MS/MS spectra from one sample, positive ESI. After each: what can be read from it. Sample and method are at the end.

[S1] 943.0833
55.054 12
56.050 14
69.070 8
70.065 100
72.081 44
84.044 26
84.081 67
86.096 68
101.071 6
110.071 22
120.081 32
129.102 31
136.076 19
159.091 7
By mass alone: 159.091 C10H11N2+, 110.071 C5H8N3+, 101.071 C4H9N2O+, 86.096 C5H12N+, 84.081 C5H10N+, 84.044 C4H6NO+, 72.081 C4H10N+, 70.065 C4H8N+, 69.070 C5H9+, 56.050 C3H6N+, 55.054 C4H7+. Retention 4.9 min.

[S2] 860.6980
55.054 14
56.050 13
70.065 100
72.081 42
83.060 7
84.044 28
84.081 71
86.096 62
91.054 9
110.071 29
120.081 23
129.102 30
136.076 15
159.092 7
By mass alone: 110.071 C5H8N3+, 91.054 C7H7+, 86.096 C5H12N+, 84.081 C5H10N+, 84.044 C4H6NO+, 83.060 C4H7N2+, 72.081 C4H10N+, 70.065 C4H8N+, 56.050 C3H6N+, 55.054 C4H7+. Retention 4.9 min.

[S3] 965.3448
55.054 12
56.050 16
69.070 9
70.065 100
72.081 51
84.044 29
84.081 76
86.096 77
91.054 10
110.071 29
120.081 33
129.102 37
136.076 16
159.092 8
By mass alone: 159.092 C10H11N2+, 110.071 C5H8N3+, 91.054 C7H7+, 86.096 C5H12N+, 84.081 C5H10N+, 84.044 C4H6NO+, 72.081 C4H10N+, 70.065 C4H8N+, 69.070 C5H9+, 56.050 C3H6N+, 55.054 C4H7+. Retention 4.9 min.

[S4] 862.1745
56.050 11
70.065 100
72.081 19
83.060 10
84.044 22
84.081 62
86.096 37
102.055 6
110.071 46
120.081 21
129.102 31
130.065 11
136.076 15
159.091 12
By mass alone: 159.091 C10H11N2+, 130.065 C9H8N+, 110.071 C5H8N3+, 102.055 C4H8NO2+, 86.096 C5H12N+, 84.081 C5H10N+, 84.044 C4H6NO+, 83.060 C4H7N2+, 72.081 C4H10N+, 70.065 C4H8N+, 56.050 C3H6N+. Retention 4.9 min.

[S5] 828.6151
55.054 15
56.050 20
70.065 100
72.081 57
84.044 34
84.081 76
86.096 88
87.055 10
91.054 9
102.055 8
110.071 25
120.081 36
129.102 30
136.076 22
By mass alone: 110.071 C5H8N3+, 102.055 C4H8NO2+, 91.054 C7H7+, 87.055 C3H7N2O+, 86.096 C5H12N+, 84.081 C5H10N+, 84.044 C4H6NO+, 72.081 C4H10N+, 70.065 C4H8N+, 56.050 C3H6N+, 55.054 C4H7+. Retention 4.9 min.

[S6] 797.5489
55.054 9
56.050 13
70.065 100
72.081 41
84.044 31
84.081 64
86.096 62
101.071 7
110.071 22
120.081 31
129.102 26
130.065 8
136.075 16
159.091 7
By mass alone: 159.091 C10H11N2+, 130.065 C9H8N+, 110.071 C5H8N3+, 101.071 C4H9N2O+, 86.096 C5H12N+, 84.081 C5H10N+, 84.044 C4H6NO+, 72.081 C4H10N+, 70.065 C4H8N+, 56.050 C3H6N+, 55.054 C4H7+. Retention 4.9 min.

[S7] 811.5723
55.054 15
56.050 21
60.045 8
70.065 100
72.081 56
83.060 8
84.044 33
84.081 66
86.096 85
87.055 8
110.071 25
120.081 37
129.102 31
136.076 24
By mass alone: 110.071 C5H8N3+, 87.055 C3H7N2O+, 86.096 C5H12N+, 84.081 C5H10N+, 84.044 C4H6NO+, 83.060 C4H7N2+, 72.081 C4H10N+, 70.065 C4H8N+, 60.045 C2H6NO+, 56.050 C3H6N+, 55.054 C4H7+. Retention 4.9 min.

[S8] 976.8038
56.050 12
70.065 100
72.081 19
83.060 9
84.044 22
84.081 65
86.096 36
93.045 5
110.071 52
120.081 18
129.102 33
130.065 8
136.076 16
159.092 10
By mass alone: 159.092 C10H11N2+, 130.065 C9H8N+, 110.071 C5H8N3+, 93.045 C5H5N2+, 86.096 C5H12N+, 84.081 C5H10N+, 84.044 C4H6NO+, 83.060 C4H7N2+, 72.081 C4H10N+, 70.065 C4H8N+, 56.050 C3H6N+. Retention 4.9 min.

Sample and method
Organism: Mus musculus
Acquired on: Q Exactive
Study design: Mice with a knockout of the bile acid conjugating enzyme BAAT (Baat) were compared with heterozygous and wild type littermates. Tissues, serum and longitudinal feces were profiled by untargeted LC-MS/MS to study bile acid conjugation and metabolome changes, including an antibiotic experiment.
Extract: 70% methanol
Genotype: wild type
Material: liver
Dataset: BAAT knockout mouse metabolome
MassIVE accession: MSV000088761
